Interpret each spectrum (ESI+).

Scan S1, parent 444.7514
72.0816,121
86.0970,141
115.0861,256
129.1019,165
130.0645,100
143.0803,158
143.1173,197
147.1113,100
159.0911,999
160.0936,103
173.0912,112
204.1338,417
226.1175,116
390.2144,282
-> Small ions: 173.0912 C7H13N2O3+, 159.0911 C10H11N2+, 147.1113 C6H15N2O2+, 143.1173 C7H15N2O+, 143.0803 C6H11N2O2+, 130.0645 C9H8N+, 129.1019 C6H13N2O+, 115.0861 C5H11N2O+. Commonly read as 159.0911 (tryptophan immonium), though other structures fit. RT 3.2 min.

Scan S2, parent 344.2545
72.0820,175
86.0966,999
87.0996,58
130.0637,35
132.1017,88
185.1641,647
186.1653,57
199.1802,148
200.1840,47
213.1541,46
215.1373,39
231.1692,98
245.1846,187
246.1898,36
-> Tentatively Val-Leu-Ile, CCC(C)C(NC(=O)C(CC(C)C)NC(=O)C(N)C(C)C)C(=O)O or a related isomer (C17H33N3O4, [M+H]+). RT 3.2 min.
Fragment ions: 86.0966: C5H12N+ | 132.1017: C6H14NO2+ | 185.1641: C10H21N2O+ | 199.1802: C11H23N2O+ | 231.1692: C11H23N2O3+ | 245.1846: C12H25N2O3+ (loss of C5H9NO)

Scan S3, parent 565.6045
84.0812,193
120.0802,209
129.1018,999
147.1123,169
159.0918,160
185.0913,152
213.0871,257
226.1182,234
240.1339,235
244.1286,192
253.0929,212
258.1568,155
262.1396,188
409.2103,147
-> Small ions: 147.1123 C6H15N2O2+, 129.1018 C6H13N2O+. RT 3.2 min.

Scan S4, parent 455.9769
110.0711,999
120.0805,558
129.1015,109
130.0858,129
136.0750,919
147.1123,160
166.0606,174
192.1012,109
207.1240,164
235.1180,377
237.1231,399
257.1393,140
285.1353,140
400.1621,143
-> Small ions: 147.1123 C6H15N2O2+, 136.0750 C8H10NO+, 130.0858 C6H12NO2+, 129.1015 C6H13N2O+. Commonly read as 136.0750 (tyrosine immonium), though other structures fit. RT 3.3 min.

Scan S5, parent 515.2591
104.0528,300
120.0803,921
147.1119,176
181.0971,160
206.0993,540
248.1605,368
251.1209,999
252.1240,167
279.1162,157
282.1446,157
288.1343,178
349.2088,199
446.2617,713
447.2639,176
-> Small ions: 147.1119 C6H15N2O2+. RT 3.3 min.

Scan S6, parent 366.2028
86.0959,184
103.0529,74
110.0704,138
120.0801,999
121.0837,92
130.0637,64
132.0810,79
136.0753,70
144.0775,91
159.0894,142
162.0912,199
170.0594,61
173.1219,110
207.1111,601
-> C18H28N3O5+; most likely C18H27N3O5 as [M+H]+. No structure assigned. RT 3.3 min.
Fragment ions: 86.0959: C5H12N+ | 103.0529: C8H7+ | 110.0704: C5H8N3+ | 130.0637: C9H8N+ | 132.0810: C9H10N+ | 136.0753: C8H10NO+ | 162.0912: C10H12NO+ | 170.0594: C11H8NO+ | 207.1111: C11H15N2O2+
Chance of each structure for C18H27N3O5 [M+H]+: Ser-Phe-Leu, CC(C)CC(NC(=O)C(Cc1ccccc1)NC(=O)C(N)CO)C(=O)O 0.23 | Ser-Phe-Ile, CCC(C)C(NC(=O)C(Cc1ccccc1)NC(=O)C(N)CO)C(=O)O 0.15 | other 0.62

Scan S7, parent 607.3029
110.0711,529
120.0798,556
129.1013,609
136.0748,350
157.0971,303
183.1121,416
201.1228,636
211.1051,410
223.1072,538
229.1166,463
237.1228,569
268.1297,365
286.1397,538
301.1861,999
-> Not annotated. RT 3.3 min.

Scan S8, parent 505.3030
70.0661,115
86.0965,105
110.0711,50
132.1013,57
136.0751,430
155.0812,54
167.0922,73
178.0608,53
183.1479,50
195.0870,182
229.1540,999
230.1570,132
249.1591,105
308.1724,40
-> Tentatively CCC(C)C(NC(=O)C1CCCN1C(=O)C(NC(=O)C(N)Cc1ccc(O)cc1)C(C)CC)C(=O)O or a related isomer (C26H40N4O6, [M+H]+). RT 3.4 min.
Fragment ions: 86.0965: C5H12N+ | 110.0711: C5H8N3+ | 132.1013: C6H14NO2+ | 136.0751: C8H10NO+ | 155.0812: C7H11N2O2+ | 167.0922: C7H11N4O+ | 178.0608: C8H8N3O2+ | 183.1479: C10H19N2O+ | 195.0870: C8H11N4O2+ | 229.1540: C11H21N2O3+ | 249.1591: C14H21N2O2+

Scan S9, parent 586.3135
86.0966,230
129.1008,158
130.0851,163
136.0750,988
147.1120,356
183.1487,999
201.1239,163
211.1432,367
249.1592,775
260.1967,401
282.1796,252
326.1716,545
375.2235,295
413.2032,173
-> Small ions: 147.1120 C6H15N2O2+, 136.0750 C8H10NO+, 86.0966 C5H12N+. Commonly read as 136.0750 (tyrosine immonium), 86.0966 (leucine or isoleucine immonium), though other structures fit. RT 3.4 min.

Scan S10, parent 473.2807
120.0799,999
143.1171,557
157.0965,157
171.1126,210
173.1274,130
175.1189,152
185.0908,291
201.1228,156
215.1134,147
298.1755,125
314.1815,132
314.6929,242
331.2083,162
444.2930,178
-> C22H41N4O5S+; most likely C22H40N4O5S as [M+H]+. No structure assigned. This scan alone may not settle the call. RT 3.5 min.
Fragment ions: 143.1171: C7H15N2O+ | 157.0965: C7H13N2O2+ | 171.1126: C8H15N2O2+ | 173.1274: C8H17N2O2+ | 175.1189: C6H15N4O2+ | 185.0908: C8H13N2O3+ | 201.1228: C9H17N2O3+ | 215.1134: C8H15N4O3+ | 298.1755: C14H24N3O4+ | 314.1815: C15H26N2O5+•

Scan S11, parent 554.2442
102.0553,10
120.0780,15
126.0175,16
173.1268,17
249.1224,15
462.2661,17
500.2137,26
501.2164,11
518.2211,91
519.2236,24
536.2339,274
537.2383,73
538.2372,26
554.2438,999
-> Mass differences fit 2 H2O to 518.2211. Small ions: 126.0175 C5H4NO3+. RT 4.0 min.

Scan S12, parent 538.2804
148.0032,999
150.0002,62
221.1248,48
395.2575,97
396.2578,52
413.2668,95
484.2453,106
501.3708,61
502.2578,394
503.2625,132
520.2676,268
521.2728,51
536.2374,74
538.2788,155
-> C26H45NNaO7S+; most likely C26H45NO7S as [M+Na]+. No structure assigned. RT 4.0 min.
Fragment ions: 148.0032: C2H7NNaO3S+ | 413.2668: C21H42NaO4S+ | 520.2676: C26H43NNaO6S+ (loss of H2O) | 538.2788: precursor
Chance of each structure for C26H45NO7S [M+Na]+: taurohyocholic acid, CC(CCC(=O)NCCS(=O)(=O)O)C1CCC2C3C(O)C(O)C4CC(O)CCC4(C)C3CCC12C 0.30 | CC(CCC(=O)NCCS(=O)(=O)O)C1CCC2C3C(O)CC4CC(O)CCC4(C)C3C(O)CC12C 0.04 | CC(CCC(=O)NCCS(=O)(=O)O)C1CCC2C3CC(O)C4CC(O)CCC4(C)C3CC(O)C12C 0.04 | other 0.62

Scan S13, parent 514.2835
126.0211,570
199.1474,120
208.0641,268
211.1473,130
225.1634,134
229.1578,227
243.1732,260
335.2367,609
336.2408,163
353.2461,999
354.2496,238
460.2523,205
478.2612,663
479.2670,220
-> Tentatively 7-oxo-taurodeoxycholate, CC(CCC(=O)NCCS(=O)(=O)O)C1CCC2C3C(=O)CC4CC(O)CCC4(C)C3CC(O)C12C (C26H43NO7S, [M+H]+). RT 4.1 min.
Fragment ions: 126.0211: C2H8NO3S+ | 199.1474: C15H19+ | 211.1473: C16H19+ | 225.1634: C17H21+ | 229.1578: C16H21O+ | 243.1732: C17H23O+ | 353.2461: C24H33O2+ | 478.2612: C26H40NO5S+ (loss of 2 H2O)
Chance of each structure for C26H43NO7S [M+H]+: 7-oxo-taurodeoxycholate, CC(CCC(=O)NCCS(=O)(=O)O)C1CCC2C3C(=O)CC4CC(O)CCC4(C)C3CC(O)C12C 0.66 | other 0.34

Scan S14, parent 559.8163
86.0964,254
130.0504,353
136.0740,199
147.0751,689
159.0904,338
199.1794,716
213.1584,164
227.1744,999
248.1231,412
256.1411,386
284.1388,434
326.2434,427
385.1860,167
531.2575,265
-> Small ions: 159.0904 C10H11N2+, 147.0751 C5H11N2O3+, 86.0964 C5H12N+. Commonly read as 159.0904 (tryptophan immonium), 86.0964 (leucine or isoleucine immonium), though other structures fit. RT 4.1 min.

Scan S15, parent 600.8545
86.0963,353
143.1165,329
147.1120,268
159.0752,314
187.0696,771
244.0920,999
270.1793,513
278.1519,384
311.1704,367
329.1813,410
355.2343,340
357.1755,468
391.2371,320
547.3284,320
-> Small ions: 159.0752 C6H11N2O3+, 147.1120 C6H15N2O2+, 86.0963 C5H12N+. Commonly read as 86.0963 (leucine or isoleucine immonium), though other structures fit. RT 4.4 min.

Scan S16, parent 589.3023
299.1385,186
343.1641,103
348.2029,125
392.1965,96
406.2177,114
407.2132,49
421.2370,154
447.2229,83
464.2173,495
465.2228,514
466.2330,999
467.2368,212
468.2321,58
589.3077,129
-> C33H41N4O6+; most likely C33H40N4O6 as [M+H]+. No structure assigned. RT 4.6 min.
Fragment ions: 299.1385: C17H19N2O3+ | 343.1641: C19H23N2O4+ | 348.2029: C19H28N2O4+• | 406.2177: C20H30N4O5+• | 447.2229: C22H31N4O6+
Chance of each structure for C33H40N4O6 [M+H]+: CC=C1C(=CC2=NC(=Cc3[nH]c(CC4NC(=O)C(CC)=C4C)c(C)c3CCC(=O)O)C(CCC(=O)O)=C2C)NC(=O)C1C (in silico) 0.13 | other 0.87

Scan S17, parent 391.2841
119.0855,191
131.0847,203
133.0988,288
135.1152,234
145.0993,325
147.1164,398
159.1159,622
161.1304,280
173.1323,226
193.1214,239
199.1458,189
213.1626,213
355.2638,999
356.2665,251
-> C24H39O4+; most likely C24H38O4 as [M+H]+. No structure assigned. Likely class: Steroids and steroid derivatives. RT 4.8 min.
Fragment ions: 119.0855: C9H11+ | 131.0847: C10H11+ | 135.1152: C10H15+ | 147.1164: C11H15+ | 159.1159: C12H15+ | 173.1323: C13H17+ | 193.1214: C12H17O2+ | 213.1626: C16H21+
Chance of each structure: CC(CCC(=O)O)C1CCC2C3CC(=O)C4CC(O)CCC4(C)C3CCC12C as [M+H]+ 0.16 | 3beta,7beta-Dihydroxychol-5-en-24-oic Acid, CC(CCC(=O)O)C1CCC2C3C(O)C=C4CC(O)CCC4(C)C3CCC12C as [M+H]+ 0.06 | Muricholic acid, CC(CCC(=O)O)C1CCC2C3C(O)C(O)C4CC(O)CCC4(C)C3CCC12C as [M+H-H2O]+ 0.04 | 12alpha-hydroxy-3-oxo-5beta-cholan-24-oate, CC(CCC(=O)O)C1CCC2C3CCC4CC(=O)CCC4(C)C3CC(O)C12C as [M+H]+ 0.04 | other 0.70

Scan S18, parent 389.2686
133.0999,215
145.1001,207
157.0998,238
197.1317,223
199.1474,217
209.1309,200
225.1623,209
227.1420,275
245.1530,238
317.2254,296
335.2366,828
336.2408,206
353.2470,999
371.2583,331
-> [M+H-H2O]+ of C24H38O5, probably 7-Ketodeoxycholic acid, CC(CCC(=O)O)C1CCC2C3C(=O)CC4CC(O)CCC4(C)C3CC(O)C12C. RT 4.9 min.
Fragment ions: 133.0999: C10H13+ | 145.1001: C11H13+ | 157.0998: C12H13+ | 197.1317: C15H17+ | 199.1474: C15H19+ | 209.1309: C16H17+ | 225.1623: C17H21+ | 227.1420: C16H19O+ | 245.1530: C16H21O2+ | 317.2254: C24H29+ (loss of H8O4) | 335.2366: C24H31O+ (loss of 3 H2O) | 353.2470: C24H33O2+ (loss of 2 H2O)
Chance of each structure: 7-Ketodeoxycholic acid, CC(CCC(=O)O)C1CCC2C3C(=O)CC4CC(O)CCC4(C)C3CC(O)C12C as [M+H-H2O]+ 0.74 | 9(11),(5beta)-Cholenic acid-3alpha-ol-12-one, CC(CCC(=O)O)C1CCC2C3CCC4CC(O)CCC4(C)C3=CC(=O)C12C as [M+H]+ 0.04 | other 0.22

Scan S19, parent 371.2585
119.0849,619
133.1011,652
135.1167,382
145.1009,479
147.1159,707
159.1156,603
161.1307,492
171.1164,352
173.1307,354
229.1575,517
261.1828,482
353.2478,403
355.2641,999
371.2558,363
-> Ion formula C24H35O3+; adduct and structure open. Likely class: Steroids and steroid derivatives. RT 4.9 min.
Fragment ions: 119.0849: C9H11+ | 133.1011: C10H13+ | 135.1167: C10H15+ | 145.1009: C11H13+ | 147.1159: C11H15+ | 159.1156: C12H15+ | 161.1307: C12H17+ | 171.1164: C13H15+ | 173.1307: C13H17+ | 229.1575: C16H21O+ | 261.1828: C17H25O2+ | 371.2558: precursor

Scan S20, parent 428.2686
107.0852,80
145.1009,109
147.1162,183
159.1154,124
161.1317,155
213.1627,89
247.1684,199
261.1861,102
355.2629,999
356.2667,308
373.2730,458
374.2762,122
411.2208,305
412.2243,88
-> Small ions: 161.1317 C12H17+, 159.1154 C12H15+, 147.1162 C11H15+, 145.1009 C11H13+, 107.0852 C8H11+. RT 5.2 min.

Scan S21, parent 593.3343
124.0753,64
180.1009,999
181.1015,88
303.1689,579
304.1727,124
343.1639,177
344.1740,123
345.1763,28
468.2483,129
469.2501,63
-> Tentatively Urobilinogen, CCC1=C(C)C(Cc2[nH]c(Cc3[nH]c(CC4NC(=O)C(C)=C4CC)c(C)c3CCC(=O)O)c(CCC(=O)O)c2C)NC1=O (C33H44N4O6, [M+H]+). RT 5.3 min.
Fragment ions: 124.0753: C7H10NO+ | 180.1009: C10H14NO2+ | 303.1689: C17H23N2O3+ | 343.1639: C19H23N2O4+ | 344.1740: C22H22N3O+
Chance of each structure for C33H44N4O6 [M+H]+: Urobilinogen, CCC1=C(C)C(Cc2[nH]c(Cc3[nH]c(CC4NC(=O)C(C)=C4CC)c(C)c3CCC(=O)O)c(CCC(=O)O)c2C)NC1=O 0.65 | CCC1=C(C)C(Cc2[nH]c(Cc3[nH]c(CC4NC(=O)C(CC)=C4C)c(C)c3CCC(=O)O)c(CCC(=O)O)c2C)NC1=O 0.06 | other 0.29

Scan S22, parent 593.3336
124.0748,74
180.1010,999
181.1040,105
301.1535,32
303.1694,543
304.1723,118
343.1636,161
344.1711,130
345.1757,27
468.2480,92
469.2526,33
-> Tentatively Urobilinogen, CCC1=C(C)C(Cc2[nH]c(Cc3[nH]c(CC4NC(=O)C(C)=C4CC)c(C)c3CCC(=O)O)c(CCC(=O)O)c2C)NC1=O (C33H44N4O6, [M+H]+). RT 5.3 min.
Fragment ions: 124.0748: C7H10NO+ | 180.1010: C10H14NO2+ | 303.1694: C17H23N2O3+ | 343.1636: C19H23N2O4+ | 344.1711: C19H24N2O4+• | 468.2480: C26H34N3O5+
Chance of each structure for C33H44N4O6 [M+H]+: Urobilinogen, CCC1=C(C)C(Cc2[nH]c(Cc3[nH]c(CC4NC(=O)C(C)=C4CC)c(C)c3CCC(=O)O)c(CCC(=O)O)c2C)NC1=O 0.65 | CCC1=C(C)C(Cc2[nH]c(Cc3[nH]c(CC4NC(=O)C(CC)=C4C)c(C)c3CCC(=O)O)c(CCC(=O)O)c2C)NC1=O 0.06 | other 0.29

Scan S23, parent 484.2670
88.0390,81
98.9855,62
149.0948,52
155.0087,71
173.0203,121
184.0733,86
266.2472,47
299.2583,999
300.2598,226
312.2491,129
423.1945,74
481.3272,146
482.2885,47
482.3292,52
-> Ion formula C21H43NO9P+; adduct and structure open. This scan alone may not settle the call. RT 6.1 min.

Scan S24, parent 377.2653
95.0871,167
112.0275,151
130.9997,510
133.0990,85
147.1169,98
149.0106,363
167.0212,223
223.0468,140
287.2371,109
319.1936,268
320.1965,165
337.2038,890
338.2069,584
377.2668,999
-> Unassigned. RT 7.5 min.

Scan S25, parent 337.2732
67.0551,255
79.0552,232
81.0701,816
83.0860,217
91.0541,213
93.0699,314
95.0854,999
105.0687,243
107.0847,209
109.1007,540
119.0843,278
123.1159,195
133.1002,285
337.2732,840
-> Tentatively the lipid MG 18:2 (C21H38O4, [M+H-H2O]+). RT 7.5 min.
Fragment ions: 81.0701: C6H9+ | 83.0860: C6H11+ | 91.0541: C7H7+ | 93.0699: C7H9+ | 95.0854: C7H11+ | 105.0687: C8H9+ | 107.0847: C8H11+ | 109.1007: C8H13+ | 119.0843: C9H11+ | 123.1159: C9H15+ | 133.1002: C10H13+ | 337.2732: precursor

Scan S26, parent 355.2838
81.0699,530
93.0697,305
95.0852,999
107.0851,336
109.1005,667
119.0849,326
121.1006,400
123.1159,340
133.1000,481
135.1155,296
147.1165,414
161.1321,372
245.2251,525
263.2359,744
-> C21H39O4+; most likely C21H38O4 as [M+H]+. No structure assigned. RT 7.6 min.
Fragment ions: 81.0699: C6H9+ | 93.0697: C7H9+ | 95.0852: C7H11+ | 107.0851: C8H11+ | 109.1005: C8H13+ | 119.0849: C9H11+ | 121.1006: C9H13+ | 123.1159: C9H15+ | 133.1000: C10H13+ | 135.1155: C10H15+ | 147.1165: C11H15+ | 161.1321: C12H17+ | 245.2251: C18H29+ | 263.2359: C18H31O+ (loss of C3H8O3)

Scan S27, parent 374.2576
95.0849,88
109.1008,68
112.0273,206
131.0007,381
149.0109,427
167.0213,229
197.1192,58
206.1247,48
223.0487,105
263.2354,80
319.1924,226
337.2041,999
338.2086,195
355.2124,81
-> Small ions: 109.1008 C8H13+, 95.0849 C7H11+. RT 7.6 min.

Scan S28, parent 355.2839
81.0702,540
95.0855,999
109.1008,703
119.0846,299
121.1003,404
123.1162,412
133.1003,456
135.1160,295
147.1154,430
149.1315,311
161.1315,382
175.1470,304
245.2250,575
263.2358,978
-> C21H39O4+; most likely C21H38O4 as [M+H]+. No structure assigned. RT 7.6 min.
Fragment ions: 81.0702: C6H9+ | 95.0855: C7H11+ | 109.1008: C8H13+ | 119.0846: C9H11+ | 121.1003: C9H13+ | 123.1162: C9H15+ | 133.1003: C10H13+ | 135.1160: C10H15+ | 147.1154: C11H15+ | 149.1315: C11H17+ | 161.1315: C12H17+ | 175.1470: C13H19+ | 245.2250: C18H29+ | 263.2358: C18H31O+ (loss of C3H8O3)

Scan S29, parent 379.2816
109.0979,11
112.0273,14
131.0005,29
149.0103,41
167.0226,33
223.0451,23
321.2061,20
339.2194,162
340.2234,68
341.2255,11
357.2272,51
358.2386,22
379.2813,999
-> Ion formula C21H40NaO4+; adduct and structure open. Another ion of the same compound would help confirm this. RT 8.1 min.

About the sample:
Source: Mus musculus
MS platform: impact
Method: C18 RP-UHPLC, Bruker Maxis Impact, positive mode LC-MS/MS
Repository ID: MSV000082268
